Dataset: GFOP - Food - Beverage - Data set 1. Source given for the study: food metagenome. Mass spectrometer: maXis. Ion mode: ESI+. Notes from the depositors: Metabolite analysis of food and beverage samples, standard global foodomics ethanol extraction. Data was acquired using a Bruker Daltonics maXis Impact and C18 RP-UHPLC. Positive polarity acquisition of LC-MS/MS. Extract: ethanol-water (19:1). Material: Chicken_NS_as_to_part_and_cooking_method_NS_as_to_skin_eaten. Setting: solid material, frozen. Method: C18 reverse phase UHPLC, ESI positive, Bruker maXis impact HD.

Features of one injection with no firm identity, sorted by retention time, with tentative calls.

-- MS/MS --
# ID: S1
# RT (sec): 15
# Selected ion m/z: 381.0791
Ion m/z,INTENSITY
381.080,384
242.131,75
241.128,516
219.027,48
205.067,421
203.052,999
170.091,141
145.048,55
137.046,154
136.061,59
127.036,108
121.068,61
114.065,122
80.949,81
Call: Ion formula C15H18NaO10+; adduct and structure open. This scan alone may not settle the call.

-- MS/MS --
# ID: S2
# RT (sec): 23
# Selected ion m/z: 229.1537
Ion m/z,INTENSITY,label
229.154,931,C11H21N2O3+ (precursor)
170.079,22,
156.076,15,
144.089,12,
143.089,65,
142.085,999,C7H12NO2+ loss of C4H9NO
126.089,15,
124.075,46,C7H10NO+ loss of C4H11NO2
116.068,26,
114.091,23,
114.053,86,C5H8NO2+ loss of C6H13NO
110.070,28,
96.081,65,C6H10N+ loss of C5H11NO3
70.066,73,C4H8N+ loss of C7H13NO3
Call: [M]+ of C11H21N2O3; best candidate, uncertain: Tmap, CC(C(=O)N1CCCC1C(=O)[O-])[N+](C)(C)C. Estimated probability 0.69.
Chance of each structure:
  Tmap, CC(C(=O)N1CCCC1C(=O)[O-])[N+](C)(C)C as [M]+: 69%
  C[N+](C)(C)CCC(=O)N1CCCC1C(=O)O as [M]+ (in silico): 3%
  other: 28%

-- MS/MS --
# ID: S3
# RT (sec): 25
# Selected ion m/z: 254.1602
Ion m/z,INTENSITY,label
254.160,117,C11H20N5O2+ (precursor)
237.136,27,
196.114,94,
195.112,999,C10H15N2O2+ loss of CH5N3
194.129,25,
168.119,30,
167.117,267,C9H15N2O+ loss of C2H5N3O
166.133,19,
154.071,25,
153.065,15,
150.091,20,
136.073,18,
126.071,22,
125.070,147,C6H9N2O+ loss of C5H11N3O
122.096,28,
110.071,19,
98.060,50,C5H8NO+ loss of C6H12N4O
70.066,26,
Call: [M+H]+ of C11H19N5O2; a weak lead is Verpacamide A, NC(N)=NCCCC1NC(=O)C2CCCN2C1=O or something close to it. Estimated probability 0.68.
Chance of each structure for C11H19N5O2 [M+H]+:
  Verpacamide A, NC(N)=NCCCC1NC(=O)C2CCCN2C1=O: 68%
  other: 32%

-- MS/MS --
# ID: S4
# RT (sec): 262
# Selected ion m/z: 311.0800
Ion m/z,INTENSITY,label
311.079,148,C12H15N4O4S+ (precursor)
245.102,110,C12H13N4O2+ loss of H2O2S
230.078,26,
218.019,79,
173.057,88,
157.078,73,
157.011,22,
156.076,999,C6H10N3O2+ from *Nc1cc(OC)nc(OC)n1
156.011,350,C6H6NO2S+ from *S(=O)(=O)c1ccc(N)cc1
155.067,75,
154.060,115,C6H8N3O2+ from *Nc1cc(OC)nc(OC)n1
141.052,51,
127.050,25,
125.057,31,
110.060,34,
109.048,22,
108.043,379,C6H6NO+
92.049,153,C6H6N+ from *c1ccc(N)cc1
Call: [M+H]+ of C12H14N4O4S, probably Sulfadimethoxine, COc1cc(NS(=O)(=O)c2ccc(N)cc2)nc(OC)n1. Class: Benzene and substituted derivatives. Estimated probability 0.79.
Chance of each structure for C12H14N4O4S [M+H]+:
  Sulfadimethoxine, COc1cc(NS(=O)(=O)c2ccc(N)cc2)nc(OC)n1: 79%
  sulphamoprine, COc1cc(OC)nc(NS(=O)(=O)c2ccc(N)cc2)n1: 9%
  Sulfadoxine, COc1ncnc(NS(=O)(=O)c2ccc(N)cc2)c1OC: 5%
  other: 7%

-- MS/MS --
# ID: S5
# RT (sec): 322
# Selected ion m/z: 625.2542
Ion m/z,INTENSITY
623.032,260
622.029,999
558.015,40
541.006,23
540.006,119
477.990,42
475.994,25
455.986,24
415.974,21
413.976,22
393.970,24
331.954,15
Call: Best ion formula, uncertain: C36H37N2O8+. Much of the strong signal is not assigned to this ion.

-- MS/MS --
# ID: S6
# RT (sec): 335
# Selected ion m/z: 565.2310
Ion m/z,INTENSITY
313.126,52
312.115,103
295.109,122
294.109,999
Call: Best ion formula, uncertain: C32H34N2NaO6+. Estimated probability 0.88.

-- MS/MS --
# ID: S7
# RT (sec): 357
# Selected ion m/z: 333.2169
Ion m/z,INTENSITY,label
290.165,19,
289.162,132,
288.159,999,C17H22NO3+ loss of C2H7N
161.058,21,
153.114,32,
152.107,14,
149.058,23,
138.091,66,C8H12NO+ loss of C11H17NO2
136.047,17,
135.042,473,C8H7O2+ loss of C11H22N2O
117.065,17,
112.076,15,
86.097,19,
Call: Best ion formula, uncertain: C19H29N2O3+. Estimated probability 0.73.

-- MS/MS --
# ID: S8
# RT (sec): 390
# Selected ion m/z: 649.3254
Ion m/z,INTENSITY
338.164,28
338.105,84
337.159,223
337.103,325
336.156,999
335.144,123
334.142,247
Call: Best ion formula, uncertain: C38H46N2NaO6+. Estimated probability 0.83.

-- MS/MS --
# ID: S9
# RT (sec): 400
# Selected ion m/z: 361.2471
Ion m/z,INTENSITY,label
318.198,42,
317.190,146,
316.189,673,C19H26NO3+ loss of C2H7N
231.101,114,C14H15O3+ loss of C7H18N2
213.090,73,
201.090,30,
194.153,224,C12H20NO+ loss of C9H13NO2
189.092,37,
187.071,29,
183.079,32,
168.137,60,C10H18NO+ loss of C11H15NO2
154.125,24,
150.061,24,
149.057,44,
136.046,125,
135.043,999,C8H7O2+
112.076,230,C6H10NO+
86.097,127,C5H12N+
Call: Ion C21H33N2O3+, likely [M+H]+ of C21H32N2O3; structure open. Class: Benzodioxoles. Estimated probability 0.75.

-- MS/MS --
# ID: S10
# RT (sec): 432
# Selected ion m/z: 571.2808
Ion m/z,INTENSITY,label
487.193,288,
486.189,999,C29H28NO6+ loss of C5H11N
458.197,298,
401.105,175,
373.104,316,C23H17O5+ loss of C11H22N2O
345.116,126,
339.143,133,
338.142,370,
336.158,187,C21H22NO3+
310.144,204,C19H20NO3+
255.064,209,C15H11O4+
225.053,115,C14H9O3+
201.053,300,C12H9O3+
192.101,255,C11H14NO2+
184.074,207,
140.105,81,C8H14NO+
135.044,94,C8H7O2+
112.075,196,C6H10NO+
Call: Best ion formula, uncertain: C34H39N2O6+. This scan alone may not settle the call. Estimated probability 0.83.
Chance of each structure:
  Piperine, O=C(C=CC=Cc1ccc2c(c1)OCO2)N1CCCCC1 as [2M+H]+: 30%
  O=C(C=CC1C(c2ccc3c(c2)OCO3)C(C=CC(=O)N2CCCCC2)C1c1ccc2c(c1)OCO2)N1CCCCC1 as [M+H]+: 5%
  other: 65%

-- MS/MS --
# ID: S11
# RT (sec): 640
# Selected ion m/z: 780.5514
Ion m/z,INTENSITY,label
780.547,445,C42H80NNaO8P+ (precursor)
723.485,38,
722.480,144,
721.474,317,C39H71NaO8P+ loss of C3H9N
637.549,25,
599.490,22,
598.490,114,
597.484,282,
576.506,49,
575.502,140,
387.289,40,
386.278,40,
385.268,41,
185.075,43,
184.072,999,
164.991,34,
146.980,347,C2H5NaO4P+
86.096,24,
Call: Best ion formula, uncertain: C42H80NNaO8P+. Class: Glycerophospholipids. Estimated probability 0.62.

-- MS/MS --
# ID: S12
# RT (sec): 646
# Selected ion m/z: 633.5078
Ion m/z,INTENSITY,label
633.508,999,C37H70NaO6+ (precursor)
545.451,99,
523.478,117,C35H64NaO+ loss of C2H6O5
466.532,96,
383.314,124,
377.258,58,
355.283,185,
264.269,145,
239.238,56,C16H31O+
95.084,55,
Call: Best ion formula, uncertain: C37H70NaO6+.

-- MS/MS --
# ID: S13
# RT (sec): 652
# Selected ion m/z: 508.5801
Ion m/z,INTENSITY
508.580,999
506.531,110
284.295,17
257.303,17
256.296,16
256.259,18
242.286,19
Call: Ion formula C35H74N+; adduct and structure open. This scan alone may not settle the call.

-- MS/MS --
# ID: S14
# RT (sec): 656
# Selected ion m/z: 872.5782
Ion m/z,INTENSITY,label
872.575,999,C50H83NO9P+ (precursor)
869.729,39,
649.409,57,
591.368,37,
575.500,95,C37H67O4+
475.291,44,
283.997,140,C10H7NO7P+
268.003,75,
184.071,82,
87.044,43,C4H7O2+
Call: Best ion formula, uncertain: C50H83NO9P+. This scan alone may not settle the call. Estimated probability 0.70.

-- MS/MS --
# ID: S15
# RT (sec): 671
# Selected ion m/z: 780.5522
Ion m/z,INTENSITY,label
780.552,999,C42H80NNaO8P+ (precursor)
723.485,53,
722.481,302,
721.478,596,C39H71NaO8P+ loss of C3H9N
721.386,35,
599.492,62,
598.486,241,
597.485,526,
577.508,25,
576.507,111,
575.505,282,C37H67O4+
465.236,41,C23H39NaO6P+
239.238,26,
184.072,172,
164.991,32,C2H7NaO5P+
147.985,39,
146.980,750,C2H5NaO4P+
86.096,37,C5H12N+
Call: A weak lead: PC 34:2, C42H80NO8P, [M+Na]+. Estimated probability 0.61.

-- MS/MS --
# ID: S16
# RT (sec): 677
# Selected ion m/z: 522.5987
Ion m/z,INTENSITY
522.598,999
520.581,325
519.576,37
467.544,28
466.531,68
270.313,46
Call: Best ion formula, uncertain: C36H76N+.

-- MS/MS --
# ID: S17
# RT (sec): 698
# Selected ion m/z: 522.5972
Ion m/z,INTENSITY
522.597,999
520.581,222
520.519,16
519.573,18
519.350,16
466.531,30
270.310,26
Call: Ion C36H76N+, likely [M+H]+ of C36H75N; structure open.

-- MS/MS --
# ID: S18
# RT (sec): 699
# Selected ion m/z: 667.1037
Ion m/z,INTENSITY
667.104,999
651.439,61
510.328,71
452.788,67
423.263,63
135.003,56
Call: Likely inorganic or metal-containing ion. This scan alone may not settle the call. Estimated probability 0.70.

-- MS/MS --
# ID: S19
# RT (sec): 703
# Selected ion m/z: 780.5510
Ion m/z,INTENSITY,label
780.550,999,C42H80NNaO8P+ (precursor)
723.484,79,
722.479,294,
721.477,588,C39H71NaO8P+ loss of C3H9N
721.348,23,
599.491,54,
598.487,240,
597.485,544,
577.510,21,
576.509,109,
575.503,255,
465.236,36,C23H39NaO6P+
441.241,19,
389.302,22,
184.073,117,
164.991,41,C2H7NaO5P+
146.981,779,C2H5NaO4P+
86.096,40,C5H12N+
Call: A weak lead: PC 34:2, C42H80NO8P, [M+Na]+. Estimated probability 0.61.

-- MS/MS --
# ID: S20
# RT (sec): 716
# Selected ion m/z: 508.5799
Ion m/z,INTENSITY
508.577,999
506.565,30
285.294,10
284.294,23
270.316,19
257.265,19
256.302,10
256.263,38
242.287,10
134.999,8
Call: Best ion formula, uncertain: C35H74N+. This scan alone may not settle the call.

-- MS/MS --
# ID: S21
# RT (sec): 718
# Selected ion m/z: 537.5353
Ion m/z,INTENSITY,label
537.533,47,C34H69N2O2+ (precursor)
535.322,15,
534.561,16,
300.306,64,
299.305,180,C18H39N2O+
284.284,15,
283.281,204,
282.278,999,C18H36NO+
282.222,25,
281.293,165,C18H37N2+
254.248,20,
Call: [M+H]+ of C34H68N2O2; a weak lead is N-[2-(hexadecanoylamino)ethyl]hexadecanamide, CCCCCCCCCCCCCCCC(=O)NCCNC(=O)CCCCCCCCCCCCCCC or something close to it. Class: Fatty Acyls. Estimated probability 0.68.
Chance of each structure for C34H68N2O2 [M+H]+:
  N-[2-(hexadecanoylamino)ethyl]hexadecanamide, CCCCCCCCCCCCCCCC(=O)NCCNC(=O)CCCCCCCCCCCCCCC: 68%
  other: 32%

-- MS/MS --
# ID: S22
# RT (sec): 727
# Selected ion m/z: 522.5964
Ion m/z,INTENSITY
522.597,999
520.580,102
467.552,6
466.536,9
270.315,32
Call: Ion formula C36H76N+; adduct and structure open.

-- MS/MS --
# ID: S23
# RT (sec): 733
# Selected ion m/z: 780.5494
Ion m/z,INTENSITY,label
780.551,999,C42H80NNaO8P+ (precursor)
723.485,65,
722.482,273,
721.475,640,C39H71NaO8P+ loss of C3H9N
599.493,85,
598.487,260,
597.485,565,
577.505,38,
576.508,136,
575.502,295,
465.234,62,C23H39NaO6P+
389.302,32,
239.232,31,
184.072,189,
164.990,33,
147.982,56,
146.980,999,C2H5NaO4P+
86.096,86,C5H12N+
Call: A weak lead: PC 34:2, C42H80NO8P, [M+Na]+. Estimated probability 0.61.

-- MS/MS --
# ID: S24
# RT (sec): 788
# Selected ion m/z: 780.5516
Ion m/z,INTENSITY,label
780.551,999,C42H80NNaO8P+ (precursor)
723.488,82,C39H73NaO8P+ loss of C3H7N
722.480,292,
721.478,676,C39H71NaO8P+ loss of C3H9N
599.492,59,
598.489,263,
597.485,639,
577.507,28,
576.507,121,
575.503,326,
465.237,41,C23H39NaO6P+
389.305,24,
263.234,23,
185.075,22,
184.072,582,
164.990,42,C2H7NaO5P+
146.980,876,C2H5NaO4P+
86.097,60,C5H12N+
Call: A weak lead: PC 34:2, C42H80NO8P, [M+Na]+. Estimated probability 0.61.

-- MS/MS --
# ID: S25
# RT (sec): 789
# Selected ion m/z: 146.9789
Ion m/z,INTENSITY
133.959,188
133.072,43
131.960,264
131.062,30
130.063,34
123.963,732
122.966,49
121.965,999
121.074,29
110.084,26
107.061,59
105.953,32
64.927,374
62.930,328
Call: Likely inorganic or metal-containing ion. Estimated probability 0.80.

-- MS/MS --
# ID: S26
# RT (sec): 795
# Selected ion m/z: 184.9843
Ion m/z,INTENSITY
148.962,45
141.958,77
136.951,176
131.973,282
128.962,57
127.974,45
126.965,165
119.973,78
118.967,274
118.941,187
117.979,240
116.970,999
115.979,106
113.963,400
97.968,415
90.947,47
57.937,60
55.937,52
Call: Likely inorganic or metal-containing ion. This scan alone may not settle the call. Estimated probability 0.75.
